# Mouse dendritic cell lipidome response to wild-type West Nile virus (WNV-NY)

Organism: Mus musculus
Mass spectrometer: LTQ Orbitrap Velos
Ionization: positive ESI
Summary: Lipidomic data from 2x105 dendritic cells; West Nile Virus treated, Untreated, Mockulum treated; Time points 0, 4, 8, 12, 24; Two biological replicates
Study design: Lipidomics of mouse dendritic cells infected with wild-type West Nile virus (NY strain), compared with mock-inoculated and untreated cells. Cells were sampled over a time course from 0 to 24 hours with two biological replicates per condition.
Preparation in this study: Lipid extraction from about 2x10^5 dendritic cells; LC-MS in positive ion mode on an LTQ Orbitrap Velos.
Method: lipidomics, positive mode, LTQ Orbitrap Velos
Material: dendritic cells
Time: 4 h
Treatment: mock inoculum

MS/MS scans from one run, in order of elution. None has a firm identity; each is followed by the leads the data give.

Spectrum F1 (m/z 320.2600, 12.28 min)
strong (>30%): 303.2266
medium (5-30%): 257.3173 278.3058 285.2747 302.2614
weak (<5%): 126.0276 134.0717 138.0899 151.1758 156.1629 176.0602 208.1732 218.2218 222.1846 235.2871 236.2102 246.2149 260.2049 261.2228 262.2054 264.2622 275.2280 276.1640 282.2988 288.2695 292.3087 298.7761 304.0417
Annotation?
Ion formula probably C20H34NO2+. This scan alone may not settle the call. Some main peaks are unassigned, so the spectrum may be mixed.

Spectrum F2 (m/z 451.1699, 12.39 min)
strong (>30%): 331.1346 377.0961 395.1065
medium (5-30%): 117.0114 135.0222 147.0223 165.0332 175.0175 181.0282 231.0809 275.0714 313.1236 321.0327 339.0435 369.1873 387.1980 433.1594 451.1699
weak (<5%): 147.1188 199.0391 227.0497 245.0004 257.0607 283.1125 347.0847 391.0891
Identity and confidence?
Neutral losses: H2O to 433.1594, C4H8 to 395.1065.

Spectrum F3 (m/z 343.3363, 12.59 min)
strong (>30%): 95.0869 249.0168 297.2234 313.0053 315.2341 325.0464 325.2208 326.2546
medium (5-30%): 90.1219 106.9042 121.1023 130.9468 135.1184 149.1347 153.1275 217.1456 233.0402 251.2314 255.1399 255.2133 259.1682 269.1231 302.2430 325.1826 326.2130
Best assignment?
By mass alone: 149.1347 C11H17+, 135.1184 C10H15+, 121.1023 C9H13+, 95.0869 C7H11+.

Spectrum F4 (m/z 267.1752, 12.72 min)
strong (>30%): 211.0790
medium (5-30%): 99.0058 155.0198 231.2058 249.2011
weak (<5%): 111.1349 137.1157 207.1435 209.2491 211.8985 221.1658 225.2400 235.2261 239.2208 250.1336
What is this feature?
Ion formula probably C12H28O4P+. This scan alone may not settle the call. Some main peaks are unassigned, so the spectrum may be mixed.

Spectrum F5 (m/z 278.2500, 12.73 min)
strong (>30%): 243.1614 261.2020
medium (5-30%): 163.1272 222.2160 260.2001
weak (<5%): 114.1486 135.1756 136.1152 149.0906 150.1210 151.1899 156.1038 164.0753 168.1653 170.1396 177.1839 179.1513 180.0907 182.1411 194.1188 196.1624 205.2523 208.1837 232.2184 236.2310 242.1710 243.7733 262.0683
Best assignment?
The ion is C18H32NO+. This scan alone may not settle the call. Some main peaks are unassigned, so the spectrum may be mixed.

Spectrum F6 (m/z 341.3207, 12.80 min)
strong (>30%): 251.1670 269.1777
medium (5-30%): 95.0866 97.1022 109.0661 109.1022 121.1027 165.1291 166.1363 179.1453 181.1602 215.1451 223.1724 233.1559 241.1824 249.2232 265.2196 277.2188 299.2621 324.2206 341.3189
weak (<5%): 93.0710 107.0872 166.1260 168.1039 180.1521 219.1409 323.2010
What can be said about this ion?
By mass alone: 121.1027 C9H13+, 109.1022 C8H13+, 97.1022 C7H13+, 95.0866 C7H11+.

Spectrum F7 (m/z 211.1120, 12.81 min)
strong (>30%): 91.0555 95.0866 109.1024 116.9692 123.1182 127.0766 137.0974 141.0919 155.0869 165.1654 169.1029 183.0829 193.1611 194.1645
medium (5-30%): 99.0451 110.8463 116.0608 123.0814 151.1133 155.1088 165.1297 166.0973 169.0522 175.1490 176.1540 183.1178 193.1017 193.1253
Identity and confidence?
Ranked ion formulas (unconfirmed): C15H15O+, score 0.68. If C15H15O+: peaks explained: 183.1178 C14H15+, 183.0829 C13H11O+, 169.1029 C13H13+, 155.0869 C12H11+, 123.0814 C8H11O+, 95.0866 C7H11+, 91.0555 C7H7+. Neutral losses: H2O to 193.1017, CO to 183.1178.

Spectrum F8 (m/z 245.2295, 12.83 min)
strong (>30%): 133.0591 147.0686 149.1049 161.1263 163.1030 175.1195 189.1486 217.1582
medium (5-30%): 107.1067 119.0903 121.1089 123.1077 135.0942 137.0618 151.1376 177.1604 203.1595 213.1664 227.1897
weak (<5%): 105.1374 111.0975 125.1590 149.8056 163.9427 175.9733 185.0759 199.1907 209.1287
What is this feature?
Ion formula probably C18H29+. This scan alone may not settle the call. Some main peaks are unassigned, so the spectrum may be mixed.

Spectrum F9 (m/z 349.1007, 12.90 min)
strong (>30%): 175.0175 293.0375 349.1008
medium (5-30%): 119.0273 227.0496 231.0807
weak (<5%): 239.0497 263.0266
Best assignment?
Ranked ion formulas (unconfirmed): C13H22N2O5PS+, score 0.15. Neutral losses: C4H8 to 293.0375.

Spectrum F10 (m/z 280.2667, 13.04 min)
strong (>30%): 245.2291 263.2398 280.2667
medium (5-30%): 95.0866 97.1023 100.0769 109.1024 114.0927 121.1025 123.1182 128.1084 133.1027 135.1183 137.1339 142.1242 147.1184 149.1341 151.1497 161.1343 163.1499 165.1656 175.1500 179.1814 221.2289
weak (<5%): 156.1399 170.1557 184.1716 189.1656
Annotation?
Likely the lipid FA 18:2 amide (C18H33NO, [M+H]+). (p = 0.71).
Annotated peaks: m/z 95.0866 C7H11+ (C11H23NO lost) | m/z 97.1023 C7H13+ (C11H21NO lost) | m/z 100.0769 C5H10NO+ (C13H24 lost) | m/z 109.1024 C8H13+ (C10H21NO lost) | m/z 114.0927 C6H12NO+ (C12H22 lost) | m/z 121.1025 C9H13+ (C9H21NO lost) | m/z 123.1182 C9H15+ (C9H19NO lost) | m/z 128.1084 C7H14NO+ (C11H20 lost) | m/z 133.1027 C10H13+ (C8H21NO lost) | m/z 135.1183 C10H15+ (C8H19NO lost) | m/z 137.1339 C10H17+ (C8H17NO lost) | m/z 142.1242 C8H16NO+ (C10H18 lost) | m/z 147.1184 C11H15+ (C7H19NO lost) | m/z 149.1341 C11H17+ (C7H17NO lost) | m/z 151.1497 C11H19+ (C7H15NO lost) | m/z 156.1399 C9H18NO+ (C9H16 lost) | m/z 163.1499 C12H19+ (C6H15NO lost) | m/z 165.1656 C12H21+ (C6H13NO lost) | m/z 170.1557 C10H20NO+ (C8H14 lost) | m/z 179.1814 C13H23+ (C5H11NO lost) | m/z 184.1716 C11H22NO+ (C7H12 lost) | m/z 221.2289 C16H29+ (C2H5NO lost) | m/z 245.2291 C18H29+ (H2O + NH3 lost) | m/z 263.2398 C18H31O+ (NH3 lost) | m/z 280.2667 C18H34NO+ precursor

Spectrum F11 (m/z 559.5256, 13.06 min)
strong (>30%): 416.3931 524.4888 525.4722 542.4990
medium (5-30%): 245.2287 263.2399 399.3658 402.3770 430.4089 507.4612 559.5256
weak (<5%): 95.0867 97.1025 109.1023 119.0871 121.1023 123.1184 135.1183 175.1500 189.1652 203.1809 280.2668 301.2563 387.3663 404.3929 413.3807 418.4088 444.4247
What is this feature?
Ion formula probably C36H67N2O2+. (p = 0.81).
Annotated peaks: m/z 95.0867 C7H11+ | m/z 245.2287 C18H29+ | m/z 263.2399 C18H31O+ | m/z 280.2668 C18H34NO+ | m/z 399.3658 C28H47O+ (C8H20N2O lost) | m/z 402.3770 C27H48NO+ (C9H19NO lost) | m/z 413.3807 C29H49O+ (C7H18N2O lost) | m/z 416.3931 C28H50NO+ (C8H17NO lost) | m/z 430.4089 C29H52NO+ (C7H15NO lost) | m/z 444.4247 C30H54NO+ (C6H13NO lost) | m/z 524.4888 C36H62NO+ (H2O + NH3 lost) | m/z 542.4990 C36H64NO2+ (NH3 lost) | m/z 559.5256 C36H67N2O2+ precursor

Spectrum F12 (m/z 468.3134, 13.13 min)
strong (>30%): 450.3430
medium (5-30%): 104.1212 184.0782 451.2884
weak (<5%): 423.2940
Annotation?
Ion formula probably C22H47NO7P+. Some main peaks are unassigned, so the spectrum may be mixed.

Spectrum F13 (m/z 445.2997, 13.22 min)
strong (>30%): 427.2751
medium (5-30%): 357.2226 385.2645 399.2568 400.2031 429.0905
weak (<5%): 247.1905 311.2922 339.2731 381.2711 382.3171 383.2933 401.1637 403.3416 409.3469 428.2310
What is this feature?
Ion formula probably C27H41O5+. This scan alone may not settle the call. Some main peaks are unassigned, so the spectrum may be mixed.

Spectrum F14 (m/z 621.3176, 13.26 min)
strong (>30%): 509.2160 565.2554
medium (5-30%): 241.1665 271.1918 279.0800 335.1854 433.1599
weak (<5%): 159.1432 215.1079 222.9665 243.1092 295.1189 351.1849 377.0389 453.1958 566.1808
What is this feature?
C33H51O7P2+; most likely C33H50O7P2 as [M+H]+. No structure assigned. Likely class: Benzene and substituted derivatives. This scan alone may not settle the call. (p = 0.89).
Structure candidates for C33H50O7P2 [M+H]+, most likely first: CC(C)(C)c1ccc(OP2OCC3(CO2)COP(=O)(Oc2ccc(C(C)(C)C)cc2C(C)(C)C)OC3)c(C(C)(C)C)c1 29% | CC(C)(C)c1ccc(OP2(=O)OCC3(CO2)COP(=O)(c2ccc(C(C)(C)C)cc2C(C)(C)C)OC3)c(C(C)(C)C)c1 (in silico) 3% | other 68%
Annotated peaks: m/z 271.1918 C15H27O4+ | m/z 335.1854 C26H23+ | m/z 433.1599 C19H31O7P2+ (C14H20 lost) | m/z 565.2554 C29H43O7P2+ (C4H8 lost)

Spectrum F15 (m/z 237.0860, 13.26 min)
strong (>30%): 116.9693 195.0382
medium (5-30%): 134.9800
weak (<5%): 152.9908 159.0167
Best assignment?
Probably not a sample metabolite as such: calcium adduct ion, CaC8H21O3S+. (p = 0.93)

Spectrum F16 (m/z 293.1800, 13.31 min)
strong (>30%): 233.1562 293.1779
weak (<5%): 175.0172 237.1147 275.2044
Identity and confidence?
Ion formula probably C17H25O4+. (p = 0.78).
Annotated peaks: m/z 233.1562 C15H21O2+ (C2H4O2 lost) | m/z 237.1147 C13H17O4+ (C4H8 lost) | m/z 293.1779 C17H25O4+ precursor

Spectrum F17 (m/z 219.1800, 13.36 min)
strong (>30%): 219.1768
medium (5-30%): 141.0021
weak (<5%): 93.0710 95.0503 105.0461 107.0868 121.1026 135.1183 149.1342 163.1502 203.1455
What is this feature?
No confident match or formula.

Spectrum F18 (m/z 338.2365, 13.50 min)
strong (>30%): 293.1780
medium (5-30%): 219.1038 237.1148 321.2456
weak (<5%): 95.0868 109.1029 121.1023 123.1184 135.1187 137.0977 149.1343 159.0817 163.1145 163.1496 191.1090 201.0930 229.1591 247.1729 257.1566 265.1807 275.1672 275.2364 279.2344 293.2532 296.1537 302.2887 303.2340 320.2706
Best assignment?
Ion formula probably C19H32NO4+. (p = 0.77).
Annotated peaks: m/z 237.1148 C13H17O4+ (C6H15N lost) | m/z 293.1780 C17H25O4+ (C2H7N lost)

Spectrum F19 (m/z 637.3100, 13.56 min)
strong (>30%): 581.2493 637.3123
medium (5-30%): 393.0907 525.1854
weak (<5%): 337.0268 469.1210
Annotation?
Ranked ion formulas (unconfirmed): C29H49O15+, score 0.47. Neutral losses: C4H8 to 581.2493.
